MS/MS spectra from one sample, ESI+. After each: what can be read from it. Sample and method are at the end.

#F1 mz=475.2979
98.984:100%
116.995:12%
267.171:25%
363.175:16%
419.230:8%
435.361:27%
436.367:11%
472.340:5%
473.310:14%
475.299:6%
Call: Ion formula probably C28H44O4P+. A better scan would help confirm this. (p = 0.88). Elutes at 9.1 min.
Peak formulas, by exact mass: 475.299 = C28H44O4P+ precursor; 267.171 = C12H28O4P+; 98.984 = H4O4P+
Ranked candidates for C28H43O4P [M+H]+: CC(C)(C)CC(C)(C)c1ccc(OP(=O)(O)Oc2ccc(C(C)(C)CC(C)(C)C)cc2)cc1: 0.12; bis(2,4-ditert-butylphenyl) hydrogen phosphate, CC(C)(C)c1ccc(OP(=O)(O)Oc2ccc(C(C)(C)C)cc2C(C)(C)C)c(C(C)(C)C)c1: 0.04; not listed: 0.84

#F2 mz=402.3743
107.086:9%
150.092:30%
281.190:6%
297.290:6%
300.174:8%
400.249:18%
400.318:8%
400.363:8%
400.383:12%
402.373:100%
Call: Ion formula probably C27H48NO+. A better scan would help confirm this. Elutes at 9.1 min.

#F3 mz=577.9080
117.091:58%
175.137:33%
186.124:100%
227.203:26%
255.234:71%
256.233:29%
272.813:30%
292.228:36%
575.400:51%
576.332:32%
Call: By mass alone: 117.091 C6H13O2+. Formula: undetermined. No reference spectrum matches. Elutes at 9.1 min.

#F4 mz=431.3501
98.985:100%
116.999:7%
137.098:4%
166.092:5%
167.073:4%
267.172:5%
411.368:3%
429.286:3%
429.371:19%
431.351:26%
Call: Ion formula probably C28H47O3+. A better scan would help confirm this. Much of the strong signal is not assigned to this ion. Elutes at 9.2 min.

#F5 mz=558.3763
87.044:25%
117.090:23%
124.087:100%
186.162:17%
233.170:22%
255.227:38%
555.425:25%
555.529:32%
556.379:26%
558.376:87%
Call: By mass alone: 87.044 C4H7O2+. Formula: undetermined. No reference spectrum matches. Elutes at 9.2 min.

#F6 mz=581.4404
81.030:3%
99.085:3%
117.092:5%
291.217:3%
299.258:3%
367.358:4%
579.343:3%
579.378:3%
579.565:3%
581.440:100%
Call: Ion formula probably C32H62NaO7+. A better scan would help confirm this. Elutes at 9.2 min.

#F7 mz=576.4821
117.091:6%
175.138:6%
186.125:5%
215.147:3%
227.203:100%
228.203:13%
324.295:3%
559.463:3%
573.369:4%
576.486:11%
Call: Ion formula probably C32H66NO7+. A better scan would help confirm this. Elutes at 9.2 min.

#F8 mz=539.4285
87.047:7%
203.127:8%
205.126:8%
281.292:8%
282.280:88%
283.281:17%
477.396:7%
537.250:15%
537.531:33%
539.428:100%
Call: Ion formula probably C30H60NaO6+. This ion alone may not settle the call. Much of the strong signal is not assigned to this ion. Elutes at 9.2 min.

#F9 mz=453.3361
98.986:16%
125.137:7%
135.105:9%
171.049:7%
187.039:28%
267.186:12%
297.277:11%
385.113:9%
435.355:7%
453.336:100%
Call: Ion formula probably C30H45O3+. Elutes at 9.3 min.

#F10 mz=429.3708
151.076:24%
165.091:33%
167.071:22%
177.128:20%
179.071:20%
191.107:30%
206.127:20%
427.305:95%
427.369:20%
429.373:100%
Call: The ion is C29H49O2+. A better scan would help confirm this. Elutes at 9.3 min.

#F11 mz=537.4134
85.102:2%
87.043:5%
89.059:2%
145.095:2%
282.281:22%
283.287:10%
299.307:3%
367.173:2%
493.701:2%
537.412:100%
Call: Ion formula probably C30H58NaO6+. This ion alone may not settle the call. Elutes at 9.3 min.

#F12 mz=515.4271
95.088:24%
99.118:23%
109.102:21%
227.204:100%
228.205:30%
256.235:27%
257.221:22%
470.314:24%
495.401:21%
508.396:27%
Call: Ion formula probably C30H59O6+. A better scan would help confirm this. Much of the strong signal is not assigned to this ion. Elutes at 9.3 min.

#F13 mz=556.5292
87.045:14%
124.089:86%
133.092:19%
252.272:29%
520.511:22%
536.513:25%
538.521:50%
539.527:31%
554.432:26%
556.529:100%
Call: Ion formula probably C34H70NO4+. Elutes at 9.4 min.

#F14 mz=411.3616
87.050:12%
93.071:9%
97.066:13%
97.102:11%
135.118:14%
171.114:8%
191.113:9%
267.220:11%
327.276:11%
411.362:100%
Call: Ion formula probably C29H47O+. Elutes at 9.4 min.

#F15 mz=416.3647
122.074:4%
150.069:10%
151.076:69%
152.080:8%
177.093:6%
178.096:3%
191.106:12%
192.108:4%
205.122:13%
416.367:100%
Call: Candidate ion formulas, none certain: C24H51NO2P+ (43% of fragment height). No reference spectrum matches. Elutes at 9.4 min.

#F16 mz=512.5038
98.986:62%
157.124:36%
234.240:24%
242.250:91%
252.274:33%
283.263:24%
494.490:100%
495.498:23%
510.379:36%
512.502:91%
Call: A weak lead: Cer 32:0;O2, C32H65NO3, [M+H]+. Elutes at 9.5 min.

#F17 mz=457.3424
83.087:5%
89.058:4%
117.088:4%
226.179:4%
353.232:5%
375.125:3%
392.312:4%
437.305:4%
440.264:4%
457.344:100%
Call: Ion formula probably C28H45N2O3+. A better scan would help confirm this. Elutes at 9.5 min.

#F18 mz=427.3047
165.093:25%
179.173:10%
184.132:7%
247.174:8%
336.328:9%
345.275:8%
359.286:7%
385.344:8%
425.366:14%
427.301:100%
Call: Ion formula probably C22H44NaO6+. A better scan would help confirm this. Elutes at 9.5 min.

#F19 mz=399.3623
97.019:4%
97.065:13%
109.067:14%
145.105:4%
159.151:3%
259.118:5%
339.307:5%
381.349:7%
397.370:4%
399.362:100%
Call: Likely formula C28H46O ([M+H]+, ion C28H47O+). Elutes at 9.6 min.

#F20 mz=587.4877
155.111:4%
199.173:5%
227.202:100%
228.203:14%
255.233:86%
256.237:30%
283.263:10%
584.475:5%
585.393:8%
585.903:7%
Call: Ion formula probably C34H67O7+. A better scan would help confirm this. Elutes at 9.7 min.

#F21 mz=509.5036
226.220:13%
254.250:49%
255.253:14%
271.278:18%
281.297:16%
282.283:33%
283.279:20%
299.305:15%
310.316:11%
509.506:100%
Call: Ion formula probably C32H65N2O2+. A better scan would help confirm this. Elutes at 9.7 min.

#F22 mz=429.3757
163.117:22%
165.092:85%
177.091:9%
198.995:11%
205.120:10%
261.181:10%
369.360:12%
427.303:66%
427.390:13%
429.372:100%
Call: The ion is C29H49O2+. A better scan would help confirm this. Elutes at 9.7 min.

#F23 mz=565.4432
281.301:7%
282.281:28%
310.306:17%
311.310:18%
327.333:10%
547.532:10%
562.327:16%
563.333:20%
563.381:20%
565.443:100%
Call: Ion formula probably C32H62NaO6+. This ion alone may not settle the call. Elutes at 9.7 min.

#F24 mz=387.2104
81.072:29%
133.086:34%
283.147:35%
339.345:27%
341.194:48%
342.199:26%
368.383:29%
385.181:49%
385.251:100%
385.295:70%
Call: Formula: undetermined. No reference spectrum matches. Elutes at 9.8 min.

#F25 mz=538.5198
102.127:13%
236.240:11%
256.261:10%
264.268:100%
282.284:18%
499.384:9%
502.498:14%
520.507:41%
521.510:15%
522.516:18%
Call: Likely formula C34H67NO3 ([M+H]+, ion C34H68NO3+). Likely class: Sphingolipids. (p = 0.78). Elutes at 9.9 min.
Peak formulas, by exact mass: 520.507 = C34H66NO2+ (loss of H2O); 502.498 = C34H64NO+ (loss of 2 H2O); 264.268 = C18H34N+; 256.261 = C16H34NO+; 102.127 = C6H16N+

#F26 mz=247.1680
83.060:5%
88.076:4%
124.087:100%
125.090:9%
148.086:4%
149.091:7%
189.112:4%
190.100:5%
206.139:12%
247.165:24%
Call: Ion formula probably C12H19N6+. A better scan would help confirm this. (p = 0.55). Elutes at 9.9 min.
Peak formulas, by exact mass: 247.165 = C12H19N6+ precursor; 206.139 = C10H16N5+ (loss of C2H3N); 124.087 = C6H10N3+; 83.060 = C4H7N2+

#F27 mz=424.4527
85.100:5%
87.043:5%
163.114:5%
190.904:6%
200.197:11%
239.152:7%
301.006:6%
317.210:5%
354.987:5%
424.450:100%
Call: Ion formula probably C28H58NO+. A better scan would help confirm this. Elutes at 9.9 min.

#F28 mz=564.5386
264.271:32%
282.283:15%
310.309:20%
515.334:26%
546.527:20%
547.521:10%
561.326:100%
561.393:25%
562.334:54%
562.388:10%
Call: Ion formula probably C36H70NO3+. A better scan would help confirm this. Much of the strong signal is not assigned to this ion. Elutes at 10.0 min.

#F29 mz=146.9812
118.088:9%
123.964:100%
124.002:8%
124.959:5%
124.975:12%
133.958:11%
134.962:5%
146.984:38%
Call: Likely inorganic or metal-containing ion. (p = 0.80). Elutes at 10.0 min.

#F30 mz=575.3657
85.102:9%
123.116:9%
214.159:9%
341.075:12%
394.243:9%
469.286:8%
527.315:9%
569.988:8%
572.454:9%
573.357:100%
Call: By mass alone: 123.116 C9H15+, 85.102 C6H13+. Formula: undetermined. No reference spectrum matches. Elutes at 10.1 min.

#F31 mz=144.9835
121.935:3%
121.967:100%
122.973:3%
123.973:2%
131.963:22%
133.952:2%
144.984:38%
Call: Ion formula probably C5H2N2NaS+. A better scan would help confirm this. Much of the strong signal is not assigned to this ion. Elutes at 10.2 min.

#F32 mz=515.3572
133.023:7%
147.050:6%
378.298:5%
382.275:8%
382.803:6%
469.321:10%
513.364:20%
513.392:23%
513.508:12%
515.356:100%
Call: Ion formula probably C28H51O8+. A better scan would help confirm this. Elutes at 10.2 min.

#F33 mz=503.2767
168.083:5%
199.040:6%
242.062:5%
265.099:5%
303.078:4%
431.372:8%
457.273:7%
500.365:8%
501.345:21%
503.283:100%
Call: Neutral losses: CH2O2 to 457.273. Formula: undetermined. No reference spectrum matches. Elutes at 10.2 min.

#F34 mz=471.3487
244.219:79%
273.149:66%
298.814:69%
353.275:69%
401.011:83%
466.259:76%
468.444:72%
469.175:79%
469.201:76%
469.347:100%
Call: Ion formula probably C30H47O4+. A better scan would help confirm this. Elutes at 10.3 min.

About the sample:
Species: Homo sapiens
Acquired on: maXis
Study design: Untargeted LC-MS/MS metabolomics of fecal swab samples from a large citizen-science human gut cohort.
Material: feces
Clinical group: unhealthy (not otherwise specified)
Extract: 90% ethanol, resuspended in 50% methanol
Study: AmericanGut3K dataset
Tags: Fecal
